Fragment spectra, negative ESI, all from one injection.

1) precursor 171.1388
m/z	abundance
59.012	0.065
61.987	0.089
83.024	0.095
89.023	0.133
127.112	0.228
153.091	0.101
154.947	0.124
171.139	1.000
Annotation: Ion formula probably C10H19O2-. A better scan would help confirm this. The spectrum may be mixed. Elutes at 320 s. Energy setting: 24.

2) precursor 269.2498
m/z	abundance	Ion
59.012	0.627	C2H3O2-
60.016	0.093
92.073	0.128
269.248	1.000	precursor
Annotation: Likely formula C17H34O2 ([M-H]-, ion C17H33O2-). A better scan would help confirm this. The spectrum may be mixed. Elutes at 322 s. Energy setting: 24.
Candidates for C17H34O2 [M-H]-, with the chance of each: 17-hydroxyheptadecanal, O=CCCCCCCCCCCCCCCCCO (0.12) | heptadec-4-ene-1,2-diol, CCCCCCCCCCCCC=CCC(O)CO (0.07) | 17-hydroxyheptadecan-2-one, CC(=O)CCCCCCCCCCCCCCCO (0.03) | not listed (0.78)

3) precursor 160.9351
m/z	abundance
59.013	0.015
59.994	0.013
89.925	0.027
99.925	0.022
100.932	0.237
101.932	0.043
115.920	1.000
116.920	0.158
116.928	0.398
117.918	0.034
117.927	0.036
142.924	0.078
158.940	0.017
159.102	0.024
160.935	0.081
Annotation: Likely inorganic or metal-containing ion. The spectrum may be mixed. Elutes at 317 s. Energy setting: 24.

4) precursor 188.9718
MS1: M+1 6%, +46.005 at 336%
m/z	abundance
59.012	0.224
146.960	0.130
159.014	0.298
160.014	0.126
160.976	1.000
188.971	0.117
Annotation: Mass differences fit CO to 160.976, C2H2O to 146.960. Elutes at 321 s. Energy setting: 24.

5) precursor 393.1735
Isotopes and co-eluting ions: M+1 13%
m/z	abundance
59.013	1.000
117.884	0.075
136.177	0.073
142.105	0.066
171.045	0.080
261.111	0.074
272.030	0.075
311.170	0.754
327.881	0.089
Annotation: Candidate ion formulas, none certain: C21H26FO6-, score 0.13. Elutes at 324 s. Energy setting: 24.

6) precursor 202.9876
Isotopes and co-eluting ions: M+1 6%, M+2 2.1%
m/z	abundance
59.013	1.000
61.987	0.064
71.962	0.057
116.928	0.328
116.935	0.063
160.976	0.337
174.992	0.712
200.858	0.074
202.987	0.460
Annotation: Mass differences fit CO to 174.992, C2H2O to 160.976. Candidate ion formulas, none certain: C5H4N2O5P-, score 0.11. Elutes at 319 s. Energy setting: 24.

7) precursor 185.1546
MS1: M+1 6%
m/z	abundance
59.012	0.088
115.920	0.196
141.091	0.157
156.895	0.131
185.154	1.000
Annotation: Ion formula probably C11H21O2-. Elutes at 325 s. Energy setting: 24.

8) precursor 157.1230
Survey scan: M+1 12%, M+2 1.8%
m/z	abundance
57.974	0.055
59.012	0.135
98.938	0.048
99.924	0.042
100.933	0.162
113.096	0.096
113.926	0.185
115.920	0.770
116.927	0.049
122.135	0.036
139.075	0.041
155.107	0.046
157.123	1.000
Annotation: Ion formula probably C9H17O2-. Elutes at 324 s. Energy setting: 24.

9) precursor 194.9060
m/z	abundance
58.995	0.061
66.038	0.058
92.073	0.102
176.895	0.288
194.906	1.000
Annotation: Likely inorganic or metal-containing ion. A better scan would help confirm this. Elutes at 316 s. Energy setting: 24.

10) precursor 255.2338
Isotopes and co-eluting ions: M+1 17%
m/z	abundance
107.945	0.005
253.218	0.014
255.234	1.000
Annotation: Composition C16H31O2-; not identified further. A better scan would help confirm this. Elutes at 326 s. Energy setting: 24.

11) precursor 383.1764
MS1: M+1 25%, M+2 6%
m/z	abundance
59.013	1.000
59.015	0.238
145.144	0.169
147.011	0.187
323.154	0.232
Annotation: Mass differences fit C2H4O2 to 323.154. Candidate ion formulas, none certain: C17H27N4O4S-, score 0.10. Elutes at 318 s. Energy setting: 24.

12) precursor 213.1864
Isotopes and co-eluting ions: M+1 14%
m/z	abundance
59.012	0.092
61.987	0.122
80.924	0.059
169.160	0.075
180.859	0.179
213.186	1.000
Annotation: Ion formula probably C13H25O2-. Elutes at 316 s. Energy setting: 24.

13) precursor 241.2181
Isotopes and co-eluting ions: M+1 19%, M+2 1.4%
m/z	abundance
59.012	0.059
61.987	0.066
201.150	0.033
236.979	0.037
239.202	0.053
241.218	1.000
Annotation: Composition C15H29O2-; not identified further. A better scan would help confirm this. Elutes at 316 s. Energy setting: 24.

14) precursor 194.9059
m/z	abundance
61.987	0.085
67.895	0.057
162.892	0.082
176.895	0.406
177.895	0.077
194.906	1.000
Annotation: Likely inorganic or metal-containing ion. Elutes at 327 s. Energy setting: 24.

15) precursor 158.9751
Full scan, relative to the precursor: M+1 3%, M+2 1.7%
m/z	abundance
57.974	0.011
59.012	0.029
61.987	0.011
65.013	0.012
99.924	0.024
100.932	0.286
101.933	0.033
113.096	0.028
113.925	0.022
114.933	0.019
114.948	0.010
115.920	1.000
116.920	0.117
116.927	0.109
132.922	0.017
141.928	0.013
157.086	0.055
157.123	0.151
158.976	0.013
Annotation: Likely inorganic or metal-containing ion. Elutes at 318 s. Energy setting: 24.

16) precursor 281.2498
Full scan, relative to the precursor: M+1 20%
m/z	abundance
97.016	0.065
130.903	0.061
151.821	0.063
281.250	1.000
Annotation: Ion formula probably C18H33O2-. A better scan would help confirm this. Elutes at 315 s. Energy setting: 24.

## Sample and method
Sample origin: Homo sapiens
MS platform: Thermo Q Exactive Orbitrap
Sample metadata: strain: K562; genotype: IFITM3 overexpression; material: cultured cells; group: K562 Oe-IFITM3; chromatography: Reversed phase; ACQUITY UPLC HSS T3 (150 x 2.1mm,1.8um)
Data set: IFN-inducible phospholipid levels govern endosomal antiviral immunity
